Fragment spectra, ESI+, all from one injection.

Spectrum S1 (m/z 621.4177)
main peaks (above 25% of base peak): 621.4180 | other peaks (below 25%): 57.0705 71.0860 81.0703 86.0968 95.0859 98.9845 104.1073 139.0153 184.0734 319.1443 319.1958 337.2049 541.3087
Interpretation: Low-mass fragments fit 104.1073 C5H14NO+, 95.0859 C7H11+, 86.0968 C5H12N+, 81.0703 C6H9+, 71.0860 C5H11+, 57.0705 C4H9+. No formula scored well. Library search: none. Eluted at 24.7 min.

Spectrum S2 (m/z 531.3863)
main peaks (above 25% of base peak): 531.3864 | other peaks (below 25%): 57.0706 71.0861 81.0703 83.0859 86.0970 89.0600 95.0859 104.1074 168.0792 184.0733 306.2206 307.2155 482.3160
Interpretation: Low-mass fragments fit 104.1074 C5H14NO+, 95.0859 C7H11+, 89.0600 C4H9O2+, 86.0970 C5H12N+, 83.0859 C6H11+, 81.0703 C6H9+, 71.0861 C5H11+, 57.0706 C4H9+. No formula scored well. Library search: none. Eluted at 24.8 min.

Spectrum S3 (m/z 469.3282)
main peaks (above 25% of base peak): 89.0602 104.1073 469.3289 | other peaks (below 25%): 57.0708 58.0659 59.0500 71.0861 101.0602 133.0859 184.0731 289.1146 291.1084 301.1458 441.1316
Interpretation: Low-mass fragments fit 104.1073 C5H14NO+, 101.0602 C5H9O2+, 89.0602 C4H9O2+, 71.0861 C5H11+, 58.0659 C3H8N+. No formula scored well. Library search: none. Eluted at 24.8 min.

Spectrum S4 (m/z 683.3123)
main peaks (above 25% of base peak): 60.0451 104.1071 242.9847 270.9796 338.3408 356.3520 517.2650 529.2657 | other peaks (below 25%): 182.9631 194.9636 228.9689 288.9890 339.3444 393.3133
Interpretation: Low-mass fragments fit 104.1071 C5H14NO+, 60.0451 C2H6NO+. No formula scored well. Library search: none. Eluted at 24.8 min.

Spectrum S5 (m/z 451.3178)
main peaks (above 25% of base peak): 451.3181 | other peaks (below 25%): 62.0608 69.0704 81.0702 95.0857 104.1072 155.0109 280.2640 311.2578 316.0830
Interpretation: C28H44NaO3+; most likely C28H44O3 as [M+Na]+. No structure assigned. This ion alone may not settle the call. Eluted at 24.8 min.
Assigned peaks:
  69.0704 C5H9+
  81.0702 C6H9+
  95.0857 C7H11+
  311.2578 C19H35O3+
  451.3181 C28H44NaO3+ precursor

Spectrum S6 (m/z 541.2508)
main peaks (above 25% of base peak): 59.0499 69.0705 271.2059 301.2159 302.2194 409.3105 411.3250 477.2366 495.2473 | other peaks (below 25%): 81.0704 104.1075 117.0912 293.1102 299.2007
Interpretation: Precursor loses CH2O2 to 495.2473, CH2O2 + H2O to 477.2366. Low-mass fragments fit 117.0912 C6H13O2+, 104.1075 C5H14NO+, 81.0704 C6H9+, 69.0705 C5H9+, 59.0499 C3H7O+. No formula scored well. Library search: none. Eluted at 24.8 min.

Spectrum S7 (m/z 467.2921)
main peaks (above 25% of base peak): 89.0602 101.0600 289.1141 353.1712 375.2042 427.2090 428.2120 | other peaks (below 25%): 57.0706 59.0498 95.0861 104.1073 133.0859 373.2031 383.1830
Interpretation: Best ion formula, uncertain: C28H44KO3+. This ion alone may not settle the call. Much of the strong signal is not assigned to this ion. Eluted at 24.8 min.

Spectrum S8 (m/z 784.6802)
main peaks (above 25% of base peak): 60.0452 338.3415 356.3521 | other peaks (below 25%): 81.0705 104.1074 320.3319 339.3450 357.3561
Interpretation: Low-mass fragments fit 104.1074 C5H14NO+, 81.0705 C6H9+, 60.0452 C2H6NO+. No formula scored well. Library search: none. Eluted at 24.8 min.

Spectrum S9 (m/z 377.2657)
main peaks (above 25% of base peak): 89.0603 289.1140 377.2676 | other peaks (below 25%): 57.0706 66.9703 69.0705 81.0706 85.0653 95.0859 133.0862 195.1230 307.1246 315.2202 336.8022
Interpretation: Low-mass fragments fit 133.0862 C6H13O3+, 95.0859 C7H11+, 89.0603 C4H9O2+, 85.0653 C5H9O+, 81.0706 C6H9+, 69.0705 C5H9+, 57.0706 C4H9+. No formula scored well. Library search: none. Eluted at 24.8 min.

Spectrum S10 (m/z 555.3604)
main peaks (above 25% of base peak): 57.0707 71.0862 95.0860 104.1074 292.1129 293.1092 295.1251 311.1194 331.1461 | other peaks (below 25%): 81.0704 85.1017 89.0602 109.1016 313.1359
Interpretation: Low-mass fragments fit 109.1016 C8H13+, 104.1074 C5H14NO+, 95.0860 C7H11+, 89.0602 C4H9O2+, 85.1017 C6H13+, 81.0704 C6H9+, 71.0862 C5H11+, 57.0707 C4H9+. No formula scored well. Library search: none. Eluted at 24.8 min.

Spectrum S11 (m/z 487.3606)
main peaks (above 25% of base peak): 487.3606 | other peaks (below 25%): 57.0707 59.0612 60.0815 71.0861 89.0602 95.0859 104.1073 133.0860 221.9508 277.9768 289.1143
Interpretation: Best ion formula, uncertain: C25H52NaO7+. This ion alone may not settle the call. Eluted at 24.8 min.

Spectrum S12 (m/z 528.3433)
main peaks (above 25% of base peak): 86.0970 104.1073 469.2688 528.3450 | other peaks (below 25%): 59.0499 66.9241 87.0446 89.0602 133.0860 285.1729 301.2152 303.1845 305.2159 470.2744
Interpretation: Likely the lipid LPC O-18:2 (C26H52NO6P, [M+Na]+). Eluted at 24.9 min.
Assigned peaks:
  59.0499 C3H7O+
  86.0970 C5H12N+
  87.0446 C4H7O2+
  104.1073 C5H14NO+
  469.2688 C23H43NaO6P+ (C3H9N lost)
  528.3450 C26H52NNaO6P+ precursor

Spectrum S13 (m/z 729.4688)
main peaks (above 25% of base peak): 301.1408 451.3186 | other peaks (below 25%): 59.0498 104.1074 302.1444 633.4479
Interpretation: Low-mass fragments fit 104.1074 C5H14NO+, 59.0498 C3H7O+. Tentative formulas, best first: C41H65N2O9+ 0.17. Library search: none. Eluted at 24.9 min.

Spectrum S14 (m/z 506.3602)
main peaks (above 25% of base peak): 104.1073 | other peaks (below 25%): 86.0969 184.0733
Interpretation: Likely the lipid LPC O-18:2 (C26H52NO6P, [M+H]+). Eluted at 24.9 min.
Assigned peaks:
  86.0969 C5H12N+
  104.1073 C5H14NO+
  184.0733 C5H15NO4P+

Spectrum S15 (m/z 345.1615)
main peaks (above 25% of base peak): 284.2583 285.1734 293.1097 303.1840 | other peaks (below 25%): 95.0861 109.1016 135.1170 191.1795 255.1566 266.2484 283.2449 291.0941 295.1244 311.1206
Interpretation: Low-mass fragments fit 135.1170 C10H15+, 109.1016 C8H13+, 95.0861 C7H11+. No formula scored well. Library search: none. Eluted at 24.9 min.

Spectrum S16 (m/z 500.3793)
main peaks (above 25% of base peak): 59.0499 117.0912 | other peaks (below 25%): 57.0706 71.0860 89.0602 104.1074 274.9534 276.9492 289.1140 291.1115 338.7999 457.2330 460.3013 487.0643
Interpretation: Likely PPG (8), CC(O)COC(C)COC(C)COC(C)COC(C)COC(C)COC(C)COC(C)CO (C24H50O9, [M+NH4]+). Likely class: Organooxygen compounds. Eluted at 24.9 min.
Assigned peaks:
  57.0706 C4H9+
  59.0499 C3H7O+
  71.0860 C5H11+
  89.0602 C4H9O2+ (piece *COC(C)CO)
  117.0912 C6H13O2+
Possible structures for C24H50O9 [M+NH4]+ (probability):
  PPG (8), CC(O)COC(C)COC(C)COC(C)COC(C)COC(C)COC(C)COC(C)CO (0.83)
  not listed (0.17)

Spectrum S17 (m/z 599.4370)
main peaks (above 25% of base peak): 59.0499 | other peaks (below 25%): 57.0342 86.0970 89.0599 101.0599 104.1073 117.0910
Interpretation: Tentatively CC(O)COC(C)COC(C)COC(C)COC(C)COCC(C)OCC(C)OCC(C)OCC(C)OCC(C)O or a related isomer (C30H62O11, [M+H]+). Likely class: Organooxygen compounds. Eluted at 24.9 min.
Assigned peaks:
  57.0342 C3H5O+
  59.0499 C3H7O+
  89.0599 C4H9O2+
  101.0599 C5H9O2+
  117.0910 C6H13O2+
Possible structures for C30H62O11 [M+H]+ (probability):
  PPG (10), CC(O)COC(C)COC(C)COC(C)COC(C)COC(C)COC(C)COC(C)COC(C)COC(C)CO (0.30)
  CC(O)COC(C)COC(C)COC(C)COC(C)COCC(C)OCC(C)OCC(C)OCC(C)OCC(C)O (0.13)
  not listed (0.57)

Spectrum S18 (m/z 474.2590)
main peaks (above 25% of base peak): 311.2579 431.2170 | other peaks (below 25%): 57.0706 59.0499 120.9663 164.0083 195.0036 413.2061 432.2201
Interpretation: Tentatively the lipid LPE 16:1 (C21H42NO7P, [M+Na]+). Eluted at 24.9 min.
Assigned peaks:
  57.0706 C4H9+
  59.0499 C3H7O+
  164.0083 C2H8NNaO4P+
  195.0036 C3H9NaO6P+
  311.2579 C19H35O3+
  413.2061 C19H35NaO6P+ (C2H7NO lost)
  431.2170 C19H37NaO7P+ (C2H5N lost)

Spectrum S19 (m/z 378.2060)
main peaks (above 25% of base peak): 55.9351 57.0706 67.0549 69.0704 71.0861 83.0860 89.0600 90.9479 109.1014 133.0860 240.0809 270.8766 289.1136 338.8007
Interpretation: Low-mass fragments fit 109.1014 C8H13+, 89.0600 C4H9O2+, 83.0860 C6H11+, 71.0861 C5H11+, 69.0704 C5H9+, 67.0549 C5H7+, 57.0706 C4H9+. No formula scored well. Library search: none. Eluted at 24.9 min.

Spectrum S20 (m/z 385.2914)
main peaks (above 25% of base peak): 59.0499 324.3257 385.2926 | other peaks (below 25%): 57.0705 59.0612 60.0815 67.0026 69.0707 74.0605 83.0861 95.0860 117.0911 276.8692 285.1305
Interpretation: Low-mass fragments fit 117.0911 C6H13O2+, 95.0860 C7H11+, 83.0861 C6H11+, 74.0605 C3H8NO+, 69.0707 C5H9+, 60.0815 C3H10N+, 59.0612 C2H7N2+, 59.0499 C3H7O+, 57.0705 C4H9+. No formula scored well. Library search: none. Eluted at 25.0 min.

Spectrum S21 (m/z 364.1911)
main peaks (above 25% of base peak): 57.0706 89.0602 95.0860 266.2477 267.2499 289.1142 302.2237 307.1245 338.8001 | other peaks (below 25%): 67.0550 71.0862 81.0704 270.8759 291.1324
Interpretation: Low-mass fragments fit 95.0860 C7H11+, 89.0602 C4H9O2+, 81.0704 C6H9+, 71.0862 C5H11+, 67.0550 C5H7+, 57.0706 C4H9+. No formula scored well. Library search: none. Eluted at 25.1 min.

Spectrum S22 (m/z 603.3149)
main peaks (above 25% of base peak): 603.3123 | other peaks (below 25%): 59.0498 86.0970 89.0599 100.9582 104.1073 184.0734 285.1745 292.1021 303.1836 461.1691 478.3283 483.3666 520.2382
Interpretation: Low-mass fragments fit 104.1073 C5H14NO+, 89.0599 C4H9O2+, 86.0970 C5H12N+, 59.0498 C3H7O+. No formula scored well. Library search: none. Eluted at 25.1 min.

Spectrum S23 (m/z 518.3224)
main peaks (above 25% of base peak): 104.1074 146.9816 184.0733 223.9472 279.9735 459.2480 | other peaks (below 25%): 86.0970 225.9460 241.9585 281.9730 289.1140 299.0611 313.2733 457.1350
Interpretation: Likely the lipid LPC 16:0 (C24H50NO7P, [M+Na]+). Eluted at 25.1 min.
Assigned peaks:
  86.0970 C5H12N+
  104.1074 C5H14NO+
  146.9816 C2H5NaO4P+
  313.2733 C19H37O3+
  459.2480 C21H41NaO7P+ (C3H9N lost)

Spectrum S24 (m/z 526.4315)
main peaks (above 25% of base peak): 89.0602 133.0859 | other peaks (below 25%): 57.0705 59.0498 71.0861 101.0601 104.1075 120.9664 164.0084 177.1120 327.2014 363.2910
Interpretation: Tentatively CCCCCCCCCCCCCOCCOCCOCCOCCOCCOCCOCCO or a related isomer (C27H56O8, [M+NH4]+). Likely class: Organooxygen compounds. Eluted at 25.2 min.
Assigned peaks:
  57.0705 C4H9+
  59.0498 C3H7O+
  71.0861 C5H11+
  101.0601 C5H9O2+
  327.2014 C14H31O8+
Possible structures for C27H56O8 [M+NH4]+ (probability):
  CCCCCCCCCCCCCOCCOCCOCCOCCOCCOCCOCCO (0.67)
  CC(C)CCCCCCCCCCOCCOCCOCCOCCOCCOCCOCCO (0.04)
  not listed (0.29)

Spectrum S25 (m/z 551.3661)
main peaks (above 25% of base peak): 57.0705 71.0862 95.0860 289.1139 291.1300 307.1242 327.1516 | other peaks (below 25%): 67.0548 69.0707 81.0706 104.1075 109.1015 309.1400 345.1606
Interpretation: Low-mass fragments fit 109.1015 C8H13+, 104.1075 C5H14NO+, 95.0860 C7H11+, 81.0706 C6H9+, 71.0862 C5H11+, 69.0707 C5H9+, 67.0548 C5H7+, 57.0705 C4H9+. No formula scored well. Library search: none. Eluted at 25.2 min.

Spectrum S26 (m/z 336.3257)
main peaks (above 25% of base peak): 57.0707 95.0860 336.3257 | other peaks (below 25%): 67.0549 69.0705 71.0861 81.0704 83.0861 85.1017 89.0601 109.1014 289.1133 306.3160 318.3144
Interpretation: Best ion formula, uncertain: C22H42NO+. Eluted at 25.3 min.
Assigned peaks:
  57.0707 C4H9+
  67.0549 C5H7+
  69.0705 C5H9+
  71.0861 C5H11+
  81.0704 C6H9+
  83.0861 C6H11+
  85.1017 C6H13+
  95.0860 C7H11+
  109.1014 C8H13+
  306.3160 C21H40N+ (CH2O lost)
  336.3257 C22H42NO+ precursor

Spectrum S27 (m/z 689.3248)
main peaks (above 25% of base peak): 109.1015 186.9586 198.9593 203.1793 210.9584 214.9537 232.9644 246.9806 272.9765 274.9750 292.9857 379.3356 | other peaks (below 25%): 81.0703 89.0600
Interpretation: Low-mass fragments fit 109.1015 C8H13+, 89.0600 C4H9O2+, 81.0703 C6H9+. No formula scored well. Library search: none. Eluted at 25.3 min.

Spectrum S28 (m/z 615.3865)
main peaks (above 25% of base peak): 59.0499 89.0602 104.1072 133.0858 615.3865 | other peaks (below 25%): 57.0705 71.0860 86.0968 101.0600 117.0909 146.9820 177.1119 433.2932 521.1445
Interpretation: Low-mass fragments fit 104.1072 C5H14NO+, 101.0600 C5H9O2+, 89.0602 C4H9O2+, 86.0968 C5H12N+, 71.0860 C5H11+, 59.0499 C3H7O+, 57.0705 C4H9+. Tentative formulas, best first: C31H55N2O10+ 0.17. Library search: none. Eluted at 25.3 min.

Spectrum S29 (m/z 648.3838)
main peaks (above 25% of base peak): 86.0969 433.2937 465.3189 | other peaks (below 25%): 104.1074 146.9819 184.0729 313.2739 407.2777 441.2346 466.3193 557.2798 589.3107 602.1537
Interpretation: Precursor loses C3H9N to 589.3107. Low-mass fragments fit 104.1074 C5H14NO+, 86.0969 C5H12N+. Tentative formulas, best first: C30H60NNaO10P+ 0.37. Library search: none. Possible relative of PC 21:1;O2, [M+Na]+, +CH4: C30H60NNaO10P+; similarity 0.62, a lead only. Eluted at 25.3 min.

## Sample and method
Species: Bathymodiolus azoricus
MS platform: Q Exactive
Preparation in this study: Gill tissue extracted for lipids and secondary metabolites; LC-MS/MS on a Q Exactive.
This injection: material: gill tissue
Study: Bathymodiolus comp
